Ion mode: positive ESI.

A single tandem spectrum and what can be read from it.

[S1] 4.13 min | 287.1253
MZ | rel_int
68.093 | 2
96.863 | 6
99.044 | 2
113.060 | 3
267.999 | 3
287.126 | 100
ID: Tentative composition C15H20NaO4+.
